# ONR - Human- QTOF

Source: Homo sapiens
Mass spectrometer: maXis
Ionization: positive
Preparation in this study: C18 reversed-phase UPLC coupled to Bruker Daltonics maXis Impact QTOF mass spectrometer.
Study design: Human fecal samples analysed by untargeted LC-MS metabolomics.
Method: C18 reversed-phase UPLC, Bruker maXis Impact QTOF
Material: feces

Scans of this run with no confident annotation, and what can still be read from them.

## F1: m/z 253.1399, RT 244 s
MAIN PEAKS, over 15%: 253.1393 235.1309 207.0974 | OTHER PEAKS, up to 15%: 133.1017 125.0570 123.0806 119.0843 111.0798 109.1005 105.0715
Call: Tentative composition C12H22NaO4+. A better scan would help confirm this.

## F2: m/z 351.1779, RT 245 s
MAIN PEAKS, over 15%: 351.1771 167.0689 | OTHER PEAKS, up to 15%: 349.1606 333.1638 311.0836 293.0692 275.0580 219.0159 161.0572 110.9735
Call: Mass differences fit H2O to 333.1638. No confident formula. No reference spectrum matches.

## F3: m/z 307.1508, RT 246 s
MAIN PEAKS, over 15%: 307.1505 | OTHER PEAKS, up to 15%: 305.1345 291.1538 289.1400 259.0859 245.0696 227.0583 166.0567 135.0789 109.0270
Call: Tentative composition C15H24NaO5+. A better scan would help confirm this.

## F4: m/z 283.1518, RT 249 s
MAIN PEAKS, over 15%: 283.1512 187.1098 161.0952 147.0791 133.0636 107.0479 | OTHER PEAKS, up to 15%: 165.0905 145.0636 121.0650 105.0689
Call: Ranked ion formulas (unconfirmed): C15H23O5+ (score 0.51, explains 69%). Top candidate: [M+H]+ of C15H22O5. Under C15H23O5+: fragment formulas: 187.1098 C13H15O+, 161.0952 C11H13O+, 147.0791 C10H11O+, 145.0636 C10H9O+, 133.0636 C9H9O+, 107.0479 C7H7O+, 105.0689 C8H9+. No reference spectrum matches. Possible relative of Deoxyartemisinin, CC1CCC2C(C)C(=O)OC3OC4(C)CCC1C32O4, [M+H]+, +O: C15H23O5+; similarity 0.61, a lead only.

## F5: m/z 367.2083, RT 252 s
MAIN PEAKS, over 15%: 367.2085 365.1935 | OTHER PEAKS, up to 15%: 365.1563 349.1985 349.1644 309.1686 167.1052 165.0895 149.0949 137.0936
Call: Low-mass fragments fit 149.0949 C10H13O+. No confident formula. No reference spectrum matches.

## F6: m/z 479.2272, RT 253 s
MAIN PEAKS, over 15%: 479.2254 [C25H35O9+ precursor] 477.2441 187.1104 [C13H15O+] 147.0797 [C10H11O+] 133.0625 [C9H9O+] 107.0479 [C7H7O+] | OTHER PEAKS, up to 15%: 463.2329 297.1658 [C16H25O5+ (loss of C9H10O4)] 295.1529 [C16H23O5+ (loss of C9H12O4)] 281.1500 [C19H21O2+ (loss of C6H14O7)]
Call: Tentatively OCC1OC(OC(CCc2ccc(O)cc2)CC(O)CCc2ccc(O)cc2)C(O)C(O)C1O or a related isomer (C25H34O9, [M+H]+).
Structure candidates for C25H34O9 [M+H]+, most likely first: OCC1OC(OC(CCc2ccc(O)cc2)CC(O)CCc2ccc(O)cc2)C(O)C(O)C1O, p=0.18 | something else, p=0.82

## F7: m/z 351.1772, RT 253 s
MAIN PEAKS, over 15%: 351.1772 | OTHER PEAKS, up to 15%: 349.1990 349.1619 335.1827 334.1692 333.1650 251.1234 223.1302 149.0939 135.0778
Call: Mass differences fit H2O to 333.1650. No confident formula. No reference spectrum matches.

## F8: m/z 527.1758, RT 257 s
MAIN PEAKS, over 15%: 185.0795 [C9H13O4+] 181.0481 [C9H9O4+] | OTHER PEAKS, up to 15%: 325.0907 199.0587 [C9H11O5+] 186.0827 182.0516 155.0684 [C8H11O3+] 154.0599 153.0531 [C8H9O3+] 140.0455
Call: Tentatively COc1cc(C(=O)OCC2OC(Oc3cc(OC)c(OC)c(OC)c3)C(O)C(O)C2O)cc(OC)c1O or a related isomer (C24H30O13, [M+H]+). Likely class: Tannins.
Structure candidates for C24H30O13 [M+H]+, most likely first: COc1cc(C(=O)OCC2OC(Oc3cc(OC)c(OC)c(OC)c3)C(O)C(O)C2O)cc(OC)c1O, p=0.12 | COc1cc(OC)c(OC2OC(COC(=O)c3cc(OC)c(O)c(OC)c3)C(O)C(O)C2O)c(OC)c1 (in silico), p=0.04 | something else, p=0.84

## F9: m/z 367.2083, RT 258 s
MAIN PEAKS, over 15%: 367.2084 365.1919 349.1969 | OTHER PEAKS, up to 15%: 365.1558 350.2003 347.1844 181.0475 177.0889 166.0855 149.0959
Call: Low-mass fragments fit 166.0855 C9H12NO2+. Ranked ion formulas (unconfirmed): C18H32NaO6+ (score 0.26, explains 65%). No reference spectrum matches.

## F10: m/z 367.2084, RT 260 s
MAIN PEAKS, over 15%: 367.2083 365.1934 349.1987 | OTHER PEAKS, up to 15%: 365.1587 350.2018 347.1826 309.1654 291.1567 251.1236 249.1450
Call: Ranked ion formulas (unconfirmed): C20H31O6+ (score 0.73, explains 71%). Top candidate: [M+H]+ of C20H30O6. Under C20H31O6+: assigned ions: 349.1987 C20H29O5+, 309.1654 C17H25O5+, 291.1567 C17H23O4+, 249.1450 C15H21O3+. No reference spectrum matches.

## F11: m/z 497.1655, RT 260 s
MAIN PEAKS, over 15%: 185.0797 [C9H13O4+] 151.0378 [C8H7O3+] | OTHER PEAKS, up to 15%: 495.2579 295.0805 170.0523 169.0479 [C8H9O4+] 154.0600 153.0531 [C8H9O3+] 152.0403 125.0583 [C7H9O2+]
Call: Tentatively COc1cc(C(=O)OCC2OC(Oc3cc(OC)c(OC)c(OC)c3)C(O)C(O)C2O)ccc1O or a related isomer (C23H28O12, [M+H]+). Likely class: Tannins.
Structure candidates for C23H28O12 [M+H]+, most likely first: COc1cc(C(=O)OCC2OC(Oc3cc(OC)c(OC)c(OC)c3)C(O)C(O)C2O)ccc1O, p=0.53 | something else, p=0.47

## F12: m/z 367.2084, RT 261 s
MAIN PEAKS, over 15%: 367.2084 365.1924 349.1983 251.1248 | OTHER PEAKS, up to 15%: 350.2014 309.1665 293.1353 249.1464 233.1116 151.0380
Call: Ranked ion formulas (unconfirmed): C20H31O6+ (score 0.75, explains 81%). Under C20H31O6+: fragments: 349.1983 C20H29O5+, 309.1665 C17H25O5+, 293.1353 C16H21O5+, 251.1248 C14H19O4+, 249.1464 C15H21O3+, 151.0380 C8H7O3+. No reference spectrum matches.

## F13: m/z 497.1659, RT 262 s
MAIN PEAKS, over 15%: 185.0793 [C9H13O4+] 151.0375 [C8H7O3+] | OTHER PEAKS, up to 15%: 495.2558 295.0809 186.0831 169.0482 [C8H9O4+] 154.0601 153.0527 [C8H9O3+] 152.0403 125.0586 [C7H9O2+]
Call: Tentatively COc1cc(C(=O)OCC2OC(Oc3cc(OC)c(OC)c(OC)c3)C(O)C(O)C2O)ccc1O or a related isomer (C23H28O12, [M+H]+). Likely class: Tannins.
Structure candidates for C23H28O12 [M+H]+, most likely first: COc1cc(C(=O)OCC2OC(Oc3cc(OC)c(OC)c(OC)c3)C(O)C(O)C2O)ccc1O, p=0.52 | something else, p=0.48

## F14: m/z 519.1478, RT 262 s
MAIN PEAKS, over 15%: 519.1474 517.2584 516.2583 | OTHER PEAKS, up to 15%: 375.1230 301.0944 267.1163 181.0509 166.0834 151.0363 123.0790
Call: No confident formula. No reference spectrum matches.

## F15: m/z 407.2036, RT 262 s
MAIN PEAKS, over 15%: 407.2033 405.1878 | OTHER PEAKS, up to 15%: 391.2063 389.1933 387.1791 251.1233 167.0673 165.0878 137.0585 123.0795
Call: Low-mass fragments fit 123.0795 C8H11O+. No confident formula. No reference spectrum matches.

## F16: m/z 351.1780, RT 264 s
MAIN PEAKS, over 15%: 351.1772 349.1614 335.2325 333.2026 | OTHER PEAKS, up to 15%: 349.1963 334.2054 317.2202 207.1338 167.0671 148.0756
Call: No confident formula. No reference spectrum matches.

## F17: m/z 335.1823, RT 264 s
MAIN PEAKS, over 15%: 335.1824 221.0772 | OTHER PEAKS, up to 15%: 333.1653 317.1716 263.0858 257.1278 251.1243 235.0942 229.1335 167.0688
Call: No confident formula. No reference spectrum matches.

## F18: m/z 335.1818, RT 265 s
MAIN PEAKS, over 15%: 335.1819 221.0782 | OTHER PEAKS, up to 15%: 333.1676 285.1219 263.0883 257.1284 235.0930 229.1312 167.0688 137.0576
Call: Tentative composition C17H28NaO5+.

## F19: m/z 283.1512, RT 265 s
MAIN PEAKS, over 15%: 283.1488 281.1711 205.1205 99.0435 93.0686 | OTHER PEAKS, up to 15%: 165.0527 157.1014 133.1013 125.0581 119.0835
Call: Low-mass fragments fit 119.0835 C9H11+, 99.0435 C5H7O2+, 93.0686 C7H9+. No confident formula. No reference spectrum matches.

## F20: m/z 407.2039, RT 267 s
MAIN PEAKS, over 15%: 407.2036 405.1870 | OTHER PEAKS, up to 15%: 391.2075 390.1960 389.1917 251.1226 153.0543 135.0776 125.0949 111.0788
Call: Mass differences fit H2O to 389.1917. No confident formula. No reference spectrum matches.

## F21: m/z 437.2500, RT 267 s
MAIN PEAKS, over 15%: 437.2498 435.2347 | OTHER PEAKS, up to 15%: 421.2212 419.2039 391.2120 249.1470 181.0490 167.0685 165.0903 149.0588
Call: Tentative composition C22H38NaO7+. A better scan would help confirm this.

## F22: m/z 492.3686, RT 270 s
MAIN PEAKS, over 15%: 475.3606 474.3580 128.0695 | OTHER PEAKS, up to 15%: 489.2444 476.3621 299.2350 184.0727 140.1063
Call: Ion C29H50NO5+, likely [M+H]+ of C29H49NO5; structure open.

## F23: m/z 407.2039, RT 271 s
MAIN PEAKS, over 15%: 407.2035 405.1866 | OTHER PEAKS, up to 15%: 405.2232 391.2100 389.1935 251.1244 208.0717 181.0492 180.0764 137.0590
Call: No confident formula. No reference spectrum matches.

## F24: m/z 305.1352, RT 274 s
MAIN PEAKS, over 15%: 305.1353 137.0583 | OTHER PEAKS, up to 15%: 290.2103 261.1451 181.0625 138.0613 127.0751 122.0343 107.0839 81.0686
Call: No confident formula. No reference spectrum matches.

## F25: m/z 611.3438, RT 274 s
MAIN PEAKS, over 15%: 611.3415 [C33H47N4O7+ precursor] 609.3240 593.3317 486.2613 [C31H36NO4+ (loss of C2H11N3O3)] 468.2502 [C31H34NO3+ (loss of C2H13N3O4)] 344.1745 167.0677 [C9H11O3+] | OTHER PEAKS, up to 15%: 609.2115 469.2521 395.2057
Call: Ion C33H47N4O7+, likely [M+H]+ of C33H46N4O7; structure open. Likely class: Tetrapyrroles and derivatives. A better scan would help confirm this.
Structure candidates for C33H46N4O7 [M+H]+, most likely first: CCC1C(C=C2NC(Cc3[nH]c(CC4NC(=O)C(C(C)O)=C4C)c(C)c3CCC(=O)O)=C(CCC(=O)O)C2C)NC(=O)C1C, p=0.06 | CC=C1C(O)NC(Cc2[nH]c(C=c3[nH]c(=C(O)C4NC(=O)C(C)C4CC)c(C)c3CCC(=O)O)c(CCC(=O)O)c2C)C1C, p=0.05 | something else, p=0.89

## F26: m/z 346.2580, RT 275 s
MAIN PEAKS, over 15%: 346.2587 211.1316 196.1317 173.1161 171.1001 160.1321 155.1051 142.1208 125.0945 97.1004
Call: Ranked ion formulas (unconfirmed): C18H36NO5+ (score 0.83, explains 75%). Top candidate: [M+H]+ of C18H35NO5. Under C18H36NO5+: peaks explained: 173.1161 C9H17O3+, 171.1001 C9H15O3+, 160.1321 C8H18NO2+, 155.1051 C9H15O2+, 142.1208 C8H16NO+, 125.0945 C8H13O+, 97.1004 C7H13+. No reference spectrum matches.

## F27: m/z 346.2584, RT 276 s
MAIN PEAKS, over 15%: 346.2586 [C18H36NO5+ precursor] 211.1321 196.1316 171.1006 [C9H15O3+ (loss of C9H21NO2)] 160.1312 [C8H18NO2+ (loss of C10H18O3)] 155.1053 [C9H15O2+ (loss of C9H21NO3)] 142.1213 [C8H16NO+] 125.0949 [C8H13O+] 109.0999 [C8H13+] 97.0999 [C7H13+]
Call: Ion C18H36NO5+, likely [M+H]+ of C18H35NO5; structure open.

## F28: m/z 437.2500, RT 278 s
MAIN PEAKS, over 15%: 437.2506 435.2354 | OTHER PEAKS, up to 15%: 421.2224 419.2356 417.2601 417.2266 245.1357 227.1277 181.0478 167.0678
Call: Ranked ion formulas (unconfirmed): C24H37O7+ (score 0.30, explains 67%). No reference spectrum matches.

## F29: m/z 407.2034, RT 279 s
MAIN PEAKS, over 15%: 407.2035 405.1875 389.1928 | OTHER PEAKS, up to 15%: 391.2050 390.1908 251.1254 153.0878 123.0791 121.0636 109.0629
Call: No confident formula. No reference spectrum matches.

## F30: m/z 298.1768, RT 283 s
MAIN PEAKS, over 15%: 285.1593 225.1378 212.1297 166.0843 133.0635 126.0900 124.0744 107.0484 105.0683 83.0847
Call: Low-mass fragments fit 107.0484 C7H7O+, 105.0683 C8H9+, 83.0847 C6H11+. No confident formula. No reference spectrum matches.

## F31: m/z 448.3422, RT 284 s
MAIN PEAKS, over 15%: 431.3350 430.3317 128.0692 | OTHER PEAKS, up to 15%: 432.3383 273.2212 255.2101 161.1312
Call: Composition C27H46NO4+; not identified further.

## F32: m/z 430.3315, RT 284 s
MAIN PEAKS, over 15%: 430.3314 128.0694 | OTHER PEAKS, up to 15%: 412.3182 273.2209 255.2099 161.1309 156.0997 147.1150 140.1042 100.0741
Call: Ranked ion formulas (unconfirmed): C27H44NO3+ (score 0.89, explains 71%). Under C27H44NO3+: fragments: 412.3182 C27H42NO2+, 161.1309 C12H17+, 156.0997 C8H14NO2+, 147.1150 C11H15+, 128.0694 C6H10NO2+, 100.0741 C5H10NO+. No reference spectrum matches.

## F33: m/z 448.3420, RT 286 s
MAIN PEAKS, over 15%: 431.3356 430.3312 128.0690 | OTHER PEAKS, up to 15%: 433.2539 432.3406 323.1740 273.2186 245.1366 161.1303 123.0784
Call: Composition C27H46NO4+; not identified further.

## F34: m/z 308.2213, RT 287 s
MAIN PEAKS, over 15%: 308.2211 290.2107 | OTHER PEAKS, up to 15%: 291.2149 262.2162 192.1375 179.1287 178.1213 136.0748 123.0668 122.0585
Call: Ion C18H30NO3+, likely [M+H]+ of C18H29NO3; structure open.
